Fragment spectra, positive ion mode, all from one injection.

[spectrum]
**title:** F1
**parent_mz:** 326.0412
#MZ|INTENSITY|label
190.0075|2.2|
211.1445|2.0|
218.0022|3.2|
232.0290|28.6|C9H6N5OS+ (C2H6O2S lost)
233.0369|100.0|
234.0425|14.9|
235.0326|4.5|
246.0442|42.3|C10H8N5OS+ (CH4O2S lost)
247.0487|5.9|
248.0413|2.7|
249.0322|2.6|
260.0240|38.4|C10H6N5O2S+ (CH6OS lost)
261.0316|97.6|C10H7N5O2S+•
262.0370|15.6|
263.0056|3.7|
263.0273|3.6|
264.0012|7.2|C9H6N5OS2+ (C2H6O2 lost)
265.0080|10.2|C9H7N5OS2+•
266.0135|3.7|
267.0246|2.4|
276.0002|2.6|
277.0090|2.3|
279.0242|23.0|C10H9N5OS2+•
279.9964|31.1|C9H6N5O2S2+ (C2H6O lost)
280.0309|12.4|C10H10N5OS2+ (CH2O2 lost)
281.0021|3.6|
281.0188|4.0|
293.0035|2.9|
295.0197|36.4|C10H9N5O2S2+•
296.0246|5.5|
297.0171|2.5|
308.0273|74.7|C11H10N5O2S2+ (H2O lost)
309.0294|11.0|
310.0243|7.4|
326.0385|37.2|C11H12N5O3S2+ precursor
Annotation: [M+H]+ of C11H11N5O3S2, probably Urothion, CSc1c(C(O)CO)sc2nc3nc(N)[nH]c(=O)c3nc12. Likely class: Pteridines and derivatives. Retention 659 s.
Candidates for C11H11N5O3S2 [M+H]+, with the chance of each: Urothion, CSc1c(C(O)CO)sc2nc3nc(N)[nH]c(=O)c3nc12 0.75; none of these 0.25

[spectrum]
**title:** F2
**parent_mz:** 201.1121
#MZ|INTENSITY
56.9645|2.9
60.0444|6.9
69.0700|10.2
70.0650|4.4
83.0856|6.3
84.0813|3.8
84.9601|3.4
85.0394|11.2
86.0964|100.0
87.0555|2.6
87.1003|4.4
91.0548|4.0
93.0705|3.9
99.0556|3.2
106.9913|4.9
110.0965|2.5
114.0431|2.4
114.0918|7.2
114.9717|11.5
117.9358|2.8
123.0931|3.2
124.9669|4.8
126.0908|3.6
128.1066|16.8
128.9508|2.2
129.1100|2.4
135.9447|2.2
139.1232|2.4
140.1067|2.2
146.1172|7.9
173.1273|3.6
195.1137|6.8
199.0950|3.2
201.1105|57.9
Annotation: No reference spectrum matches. No formula scored well. By mass alone: 83.0856 C6H11+, 69.0700 C5H9+. Retention 662 s.

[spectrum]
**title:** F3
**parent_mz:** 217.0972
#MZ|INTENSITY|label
70.0659|4.6|C4H8N+ (C8H5NO2 lost)
81.0449|11.1|C4H5N2+ (C8H8O2 lost)
81.0707|2.6|
82.0522|4.5|
83.0606|12.7|C4H7N2+ (C8H6O2 lost)
84.9597|2.2|
91.0547|28.6|C7H7+ (C5H6N2O2 lost)
97.0646|2.1|
118.0328|2.9|
121.1014|2.4|
122.0209|2.2|
127.0881|2.5|
151.1233|2.8|
158.0583|2.3|
160.0746|2.3|
168.0693|2.1|
183.0905|8.6|
185.0712|100.0|C11H9N2O+ (CH4O lost)
186.0742|12.5|
187.1230|8.0|
188.1244|2.3|
195.1133|5.0|
198.0911|2.5|
201.1021|32.2|
202.1045|3.8|
215.0815|3.8|
215.1178|4.0|
217.0968|5.5|C12H13N2O2+ precursor
Annotation: C12H13N2O2+; most likely C12H12N2O2 as [M+H]+. No structure assigned. Retention 664 s.

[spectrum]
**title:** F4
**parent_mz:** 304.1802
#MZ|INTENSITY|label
84.0807|4.0|
98.0601|3.8|
120.0810|2.5|
200.1077|6.6|C13H14NO+ (C2H8N4O lost)
217.1341|35.0|C13H17N2O+ (C2H5N3O lost)
218.1370|5.1|
244.1446|7.1|C14H18N3O+ (CH4N2O lost)
245.1288|100.0|C14H17N2O2+ (CH5N3 lost)
246.1320|15.6|
281.0983|4.2|
287.1505|9.2|C15H19N4O2+ (NH3 lost)
304.1772|19.1|C15H22N5O2+ precursor
Annotation: [M+H]+ of C15H21N5O2; a weak lead is N=C(N)NCCCC1NC(=O)C(Cc2ccccc2)NC1=O or something close to it. Likely class: Carboxylic acids and derivatives. Retention 666 s.
Candidates for C15H21N5O2 [M+H]+, with the chance of each: N=C(N)NCCCC1NC(=O)C(Cc2ccccc2)NC1=O 0.44; none of these 0.56

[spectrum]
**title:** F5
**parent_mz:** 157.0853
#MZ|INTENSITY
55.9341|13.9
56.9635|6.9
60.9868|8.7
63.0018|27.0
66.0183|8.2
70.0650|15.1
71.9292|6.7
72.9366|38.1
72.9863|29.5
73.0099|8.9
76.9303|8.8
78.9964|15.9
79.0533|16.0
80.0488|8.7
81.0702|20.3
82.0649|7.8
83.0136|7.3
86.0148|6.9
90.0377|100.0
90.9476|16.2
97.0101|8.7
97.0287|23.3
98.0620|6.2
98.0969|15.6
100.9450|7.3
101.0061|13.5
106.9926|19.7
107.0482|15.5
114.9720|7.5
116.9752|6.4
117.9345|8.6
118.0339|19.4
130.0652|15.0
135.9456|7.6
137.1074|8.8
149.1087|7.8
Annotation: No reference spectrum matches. No formula scored well. By mass alone: 83.0136 C4H3O2+, 82.0649 C5H8N+, 81.0702 C6H9+. Retention 668 s.

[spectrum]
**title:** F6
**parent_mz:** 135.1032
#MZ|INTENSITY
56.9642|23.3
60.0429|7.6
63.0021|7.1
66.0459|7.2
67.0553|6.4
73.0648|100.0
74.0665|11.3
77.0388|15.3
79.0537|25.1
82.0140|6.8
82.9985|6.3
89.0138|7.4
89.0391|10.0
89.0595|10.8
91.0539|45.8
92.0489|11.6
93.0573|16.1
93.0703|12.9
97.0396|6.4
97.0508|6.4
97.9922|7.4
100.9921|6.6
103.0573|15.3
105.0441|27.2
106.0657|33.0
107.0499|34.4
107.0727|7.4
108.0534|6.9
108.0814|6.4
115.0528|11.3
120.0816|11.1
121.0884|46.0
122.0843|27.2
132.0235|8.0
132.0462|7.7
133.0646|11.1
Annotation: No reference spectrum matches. No formula scored well. Precursor loses C2H6O to 89.0595. By mass alone: 120.0816 C8H10N+, 108.0814 C7H10N+, 106.0657 C7H8N+, 93.0703 C7H9+, 91.0539 C7H7+, 89.0595 C4H9O2+, 79.0537 C6H7+, 77.0388 C6H5+. Possible markers: 91.0539 (benzyl or tropylium). Retention 668 s.

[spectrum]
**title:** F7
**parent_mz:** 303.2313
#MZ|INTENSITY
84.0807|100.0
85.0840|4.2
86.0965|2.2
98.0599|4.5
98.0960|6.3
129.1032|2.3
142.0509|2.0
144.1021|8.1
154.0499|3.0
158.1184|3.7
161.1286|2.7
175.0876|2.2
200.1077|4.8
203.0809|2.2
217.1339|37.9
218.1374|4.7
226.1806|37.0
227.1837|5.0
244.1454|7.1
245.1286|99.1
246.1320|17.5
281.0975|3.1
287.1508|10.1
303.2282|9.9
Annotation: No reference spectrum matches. No formula scored well. By mass alone: 98.0960 C6H12N+, 84.0807 C5H10N+. Possible markers: 84.0807 (lysine or pipecolate immonium). Retention 671 s.

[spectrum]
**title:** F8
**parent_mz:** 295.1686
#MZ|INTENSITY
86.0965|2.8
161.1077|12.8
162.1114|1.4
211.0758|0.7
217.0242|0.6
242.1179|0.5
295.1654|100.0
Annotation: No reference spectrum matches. Ranked ion formulas (unconfirmed): C15H23N2O4+ (81% of fragment height). The first would be C15H22N2O4 as [M+H]+. Under C15H23N2O4+: fragment formulas: 242.1179 C15H16NO2+, 161.1077 C10H13N2+, 86.0965 C5H12N+. Retention 672 s.

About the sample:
Organism: Nocardia
Mass spectrometer: maXis
Preparation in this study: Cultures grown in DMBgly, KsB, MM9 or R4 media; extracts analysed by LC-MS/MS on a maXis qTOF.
Strain: IFM0406
Medium: MM9
Data set: Dataset Creation from GNPS Molcular Networking - Pseudomonas, streptomycetes, and Nocardia spp.
